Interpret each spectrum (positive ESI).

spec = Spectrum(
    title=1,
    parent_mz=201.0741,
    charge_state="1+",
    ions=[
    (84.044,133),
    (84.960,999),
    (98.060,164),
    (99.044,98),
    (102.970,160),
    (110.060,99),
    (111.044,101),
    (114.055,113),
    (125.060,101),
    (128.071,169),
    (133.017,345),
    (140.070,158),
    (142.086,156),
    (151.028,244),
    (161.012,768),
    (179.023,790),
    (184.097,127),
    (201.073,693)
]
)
Low-mass fragments fit 128.071 C6H10NO2+, 98.060 C5H8NO+, 84.044 C4H6NO+. RT = 0.9 min

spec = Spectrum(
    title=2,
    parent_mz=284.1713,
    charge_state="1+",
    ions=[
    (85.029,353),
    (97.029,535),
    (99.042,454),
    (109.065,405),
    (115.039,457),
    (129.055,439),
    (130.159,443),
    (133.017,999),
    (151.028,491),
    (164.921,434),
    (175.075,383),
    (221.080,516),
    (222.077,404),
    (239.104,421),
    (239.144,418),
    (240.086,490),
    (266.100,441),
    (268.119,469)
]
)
Low-mass fragments fit 130.159 C8H20N+. RT = 0.8 min

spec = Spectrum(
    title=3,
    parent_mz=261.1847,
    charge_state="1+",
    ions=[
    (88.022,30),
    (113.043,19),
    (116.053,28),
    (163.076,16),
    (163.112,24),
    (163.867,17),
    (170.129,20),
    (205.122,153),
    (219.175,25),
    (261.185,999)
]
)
Low-mass fragments fit 163.112 C11H15O+. RT = 0.4 min

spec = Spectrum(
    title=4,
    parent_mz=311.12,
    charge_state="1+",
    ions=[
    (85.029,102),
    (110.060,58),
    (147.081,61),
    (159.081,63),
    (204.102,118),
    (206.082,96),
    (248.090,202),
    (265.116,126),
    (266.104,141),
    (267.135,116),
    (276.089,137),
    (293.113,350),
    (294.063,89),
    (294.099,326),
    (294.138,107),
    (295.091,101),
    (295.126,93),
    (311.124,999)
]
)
Low-mass fragments fit 85.029 C4H5O2+. RT = 0.9 min

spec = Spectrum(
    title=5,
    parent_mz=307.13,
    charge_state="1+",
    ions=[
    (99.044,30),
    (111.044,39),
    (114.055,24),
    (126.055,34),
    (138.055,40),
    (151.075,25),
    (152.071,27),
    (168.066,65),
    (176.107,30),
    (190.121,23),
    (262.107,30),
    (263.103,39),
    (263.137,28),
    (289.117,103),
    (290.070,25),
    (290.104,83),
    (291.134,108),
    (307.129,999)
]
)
Low-mass fragments fit 168.066 C8H10NO3+, 152.071 C8H10NO2+, 126.055 C6H8NO2+, 114.055 C5H8NO2+. RT = 0.8 min

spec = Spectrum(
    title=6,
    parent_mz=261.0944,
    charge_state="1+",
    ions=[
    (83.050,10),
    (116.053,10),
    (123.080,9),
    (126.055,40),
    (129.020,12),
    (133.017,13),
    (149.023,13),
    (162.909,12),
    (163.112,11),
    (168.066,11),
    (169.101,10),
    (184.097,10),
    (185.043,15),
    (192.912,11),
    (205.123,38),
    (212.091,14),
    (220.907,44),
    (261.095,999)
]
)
Low-mass fragments fit 169.101 C13H13+, 163.112 C11H15O+, 126.055 C6H8NO2+, 83.050 C5H7O+. RT = 0.8 min

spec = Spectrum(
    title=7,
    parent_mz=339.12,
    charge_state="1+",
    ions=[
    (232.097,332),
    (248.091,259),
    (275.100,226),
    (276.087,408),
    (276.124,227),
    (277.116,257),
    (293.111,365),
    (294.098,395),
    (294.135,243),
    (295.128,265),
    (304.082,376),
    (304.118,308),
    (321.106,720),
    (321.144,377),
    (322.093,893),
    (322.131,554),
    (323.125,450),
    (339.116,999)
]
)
No annotation. RT = 0.7 min

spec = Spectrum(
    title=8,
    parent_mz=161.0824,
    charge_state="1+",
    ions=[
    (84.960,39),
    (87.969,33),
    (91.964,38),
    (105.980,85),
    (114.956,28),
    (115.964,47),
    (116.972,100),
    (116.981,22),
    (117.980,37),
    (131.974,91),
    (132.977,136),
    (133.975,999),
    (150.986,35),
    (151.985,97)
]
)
Likely inorganic or metal-containing ion. (p = 0.80). RT = 0.5 min

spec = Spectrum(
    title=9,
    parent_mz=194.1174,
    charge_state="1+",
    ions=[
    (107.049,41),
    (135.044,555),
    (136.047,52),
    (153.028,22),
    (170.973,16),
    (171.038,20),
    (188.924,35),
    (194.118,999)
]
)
No confident match or formula. RT = 0.5 min

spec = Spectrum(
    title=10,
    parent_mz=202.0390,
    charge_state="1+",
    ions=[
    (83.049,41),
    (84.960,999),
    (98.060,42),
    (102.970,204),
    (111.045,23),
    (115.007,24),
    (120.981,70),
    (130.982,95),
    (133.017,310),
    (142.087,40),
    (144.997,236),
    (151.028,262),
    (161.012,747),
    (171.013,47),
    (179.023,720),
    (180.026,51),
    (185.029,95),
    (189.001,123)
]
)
Probably not a sample metabolite as such: calcium adduct ion, CaC6H12NO4+. This scan alone may not settle the call. (p = 0.93). RT = 0.9 min

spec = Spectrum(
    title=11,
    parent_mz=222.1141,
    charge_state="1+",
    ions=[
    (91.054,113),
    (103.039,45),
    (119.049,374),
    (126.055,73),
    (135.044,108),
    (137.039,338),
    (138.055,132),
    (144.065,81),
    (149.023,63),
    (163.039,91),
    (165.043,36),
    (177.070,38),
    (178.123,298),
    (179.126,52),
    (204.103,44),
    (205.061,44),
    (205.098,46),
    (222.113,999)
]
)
Low-mass fragments fit 144.065 C6H10NO3+, 126.055 C6H8NO2+, 103.039 C4H7O3+, 91.054 C7H7+. Often a marker: 91.054 (benzyl or tropylium); isomers are possible. RT = 0.8 min

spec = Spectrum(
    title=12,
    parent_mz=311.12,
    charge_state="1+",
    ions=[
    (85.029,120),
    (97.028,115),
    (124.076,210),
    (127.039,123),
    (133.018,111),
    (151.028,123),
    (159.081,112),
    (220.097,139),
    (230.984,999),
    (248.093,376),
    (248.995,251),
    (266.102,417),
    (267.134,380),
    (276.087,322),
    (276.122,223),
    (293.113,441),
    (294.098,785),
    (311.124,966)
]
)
Low-mass fragments fit 127.039 C6H7O3+, 85.029 C4H5O2+. RT = 0.8 min

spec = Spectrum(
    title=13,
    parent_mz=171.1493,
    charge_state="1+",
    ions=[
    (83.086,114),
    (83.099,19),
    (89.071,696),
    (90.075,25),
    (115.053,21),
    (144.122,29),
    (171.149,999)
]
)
Low-mass fragments fit 89.071 C3H9N2O+, 83.086 C6H11+. RT = 0.5 min

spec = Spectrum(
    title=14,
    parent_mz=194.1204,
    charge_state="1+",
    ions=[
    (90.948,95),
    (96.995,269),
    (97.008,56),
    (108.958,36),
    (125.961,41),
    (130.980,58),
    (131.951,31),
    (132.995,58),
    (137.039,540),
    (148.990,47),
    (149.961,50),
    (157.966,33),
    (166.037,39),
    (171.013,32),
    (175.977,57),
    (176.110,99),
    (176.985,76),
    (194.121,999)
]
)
No confident match or formula. RT = 0.9 min

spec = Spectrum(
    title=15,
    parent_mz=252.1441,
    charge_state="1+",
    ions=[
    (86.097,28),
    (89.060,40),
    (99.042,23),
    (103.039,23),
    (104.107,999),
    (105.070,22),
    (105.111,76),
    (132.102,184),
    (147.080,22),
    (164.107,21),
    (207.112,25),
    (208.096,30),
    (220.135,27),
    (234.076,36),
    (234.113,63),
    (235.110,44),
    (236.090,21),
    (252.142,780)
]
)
Low-mass fragments fit 104.107 C5H14NO+. Often a marker: 104.107 (choline); isomers are possible. RT = 0.7 min

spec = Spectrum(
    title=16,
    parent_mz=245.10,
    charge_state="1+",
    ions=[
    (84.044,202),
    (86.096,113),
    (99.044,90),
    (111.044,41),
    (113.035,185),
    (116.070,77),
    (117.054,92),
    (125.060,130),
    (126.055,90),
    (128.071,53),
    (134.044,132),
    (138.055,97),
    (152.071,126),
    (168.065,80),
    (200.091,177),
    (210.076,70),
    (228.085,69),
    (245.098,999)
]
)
Low-mass fragments fit 128.071 C6H10NO2+, 117.054 C5H9O3+, 116.070 C5H10NO2+, 113.035 C4H5N2O2+, 86.096 C5H12N+, 84.044 C4H6NO+. Often a marker: 86.096 (leucine or isoleucine immonium), 84.044 (glutamate or glutamine fragment); isomers are possible. RT = 0.9 min

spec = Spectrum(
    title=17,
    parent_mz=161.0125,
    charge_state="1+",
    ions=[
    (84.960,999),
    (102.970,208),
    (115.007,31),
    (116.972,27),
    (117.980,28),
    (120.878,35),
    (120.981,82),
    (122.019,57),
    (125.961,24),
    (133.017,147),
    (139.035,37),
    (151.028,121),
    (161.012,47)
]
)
Probably not a sample metabolite as such: calcium adduct ion, CaC4H9O4+. (p = 0.79). RT = 0.8 min

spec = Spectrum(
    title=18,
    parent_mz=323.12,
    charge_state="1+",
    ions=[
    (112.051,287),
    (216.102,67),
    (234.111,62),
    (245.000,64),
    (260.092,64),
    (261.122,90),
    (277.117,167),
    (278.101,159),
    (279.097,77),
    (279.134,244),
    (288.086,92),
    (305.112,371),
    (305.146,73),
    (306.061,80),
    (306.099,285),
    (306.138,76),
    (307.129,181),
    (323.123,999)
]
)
Unassigned. RT = 0.8 min

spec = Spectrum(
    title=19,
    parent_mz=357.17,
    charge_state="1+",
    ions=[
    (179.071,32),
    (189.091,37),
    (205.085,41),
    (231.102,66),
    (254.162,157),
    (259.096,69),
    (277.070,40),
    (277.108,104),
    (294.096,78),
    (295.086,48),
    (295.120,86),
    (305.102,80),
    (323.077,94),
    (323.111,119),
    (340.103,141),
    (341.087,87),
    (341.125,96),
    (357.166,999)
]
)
Not annotated. RT = 0.8 min

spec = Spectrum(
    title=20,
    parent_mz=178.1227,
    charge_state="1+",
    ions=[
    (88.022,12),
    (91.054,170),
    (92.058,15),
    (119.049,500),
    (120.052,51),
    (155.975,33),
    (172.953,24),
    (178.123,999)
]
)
Low-mass fragments fit 91.054 C7H7+. Often a marker: 91.054 (benzyl or tropylium); isomers are possible. RT = 0.5 min

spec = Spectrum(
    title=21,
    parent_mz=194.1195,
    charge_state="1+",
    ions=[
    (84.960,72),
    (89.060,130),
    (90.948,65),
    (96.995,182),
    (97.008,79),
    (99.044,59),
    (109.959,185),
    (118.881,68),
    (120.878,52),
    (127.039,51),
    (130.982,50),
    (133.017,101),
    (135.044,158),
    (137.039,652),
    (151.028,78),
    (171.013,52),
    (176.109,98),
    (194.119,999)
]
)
Low-mass fragments fit 99.044 C5H7O2+, 89.060 C4H9O2+. Often a marker: 89.060 (polyethylene glycol unit); isomers are possible. RT = 0.8 min

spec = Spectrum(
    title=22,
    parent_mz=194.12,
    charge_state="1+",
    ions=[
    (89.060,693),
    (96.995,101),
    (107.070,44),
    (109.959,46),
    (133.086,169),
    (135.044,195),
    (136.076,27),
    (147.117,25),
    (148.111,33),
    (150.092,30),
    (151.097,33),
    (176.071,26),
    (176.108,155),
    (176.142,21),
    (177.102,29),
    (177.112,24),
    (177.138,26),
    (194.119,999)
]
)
Low-mass fragments fit 89.060 C4H9O2+. Often a marker: 89.060 (polyethylene glycol unit); isomers are possible. RT = 0.7 min

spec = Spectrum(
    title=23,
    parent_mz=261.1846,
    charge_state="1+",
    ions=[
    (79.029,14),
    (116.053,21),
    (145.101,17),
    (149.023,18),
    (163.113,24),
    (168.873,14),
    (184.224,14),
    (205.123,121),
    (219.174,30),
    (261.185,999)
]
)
Low-mass fragments fit 163.113 C11H15O+, 145.101 C11H13+. RT = 0.3 min

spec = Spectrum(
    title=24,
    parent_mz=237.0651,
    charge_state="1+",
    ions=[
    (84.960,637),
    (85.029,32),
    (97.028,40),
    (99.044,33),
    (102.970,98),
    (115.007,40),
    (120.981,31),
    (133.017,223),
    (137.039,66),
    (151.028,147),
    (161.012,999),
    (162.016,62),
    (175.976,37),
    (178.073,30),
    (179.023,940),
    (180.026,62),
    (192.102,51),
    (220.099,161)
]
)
Probably not a sample metabolite as such: calcium adduct ion, CaC7H17O6+. (p = 0.95). RT = 0.9 min

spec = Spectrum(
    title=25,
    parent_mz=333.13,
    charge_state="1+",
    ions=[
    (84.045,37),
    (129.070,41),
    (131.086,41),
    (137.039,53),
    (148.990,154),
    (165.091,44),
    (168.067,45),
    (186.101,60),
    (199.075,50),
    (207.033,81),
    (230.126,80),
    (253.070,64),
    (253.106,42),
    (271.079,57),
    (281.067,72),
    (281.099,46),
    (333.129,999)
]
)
Low-mass fragments fit 131.086 C10H11+, 129.070 C10H9+, 84.045 C4H6NO+. Often a marker: 84.045 (glutamate or glutamine fragment); isomers are possible. RT = 0.8 min

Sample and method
Source given for the study: environmental samples
Acquired on: Q Exactive
Study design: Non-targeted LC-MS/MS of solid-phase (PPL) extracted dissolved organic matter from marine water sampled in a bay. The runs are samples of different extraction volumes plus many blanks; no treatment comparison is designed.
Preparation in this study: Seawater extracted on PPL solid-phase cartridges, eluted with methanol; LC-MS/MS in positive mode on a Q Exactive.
Sample metadata: material: seawater dissolved organic matter; extract: PPL solid-phase extraction; method: positive mode
Dataset: Marine DOM Hawaii K-Bay Survey
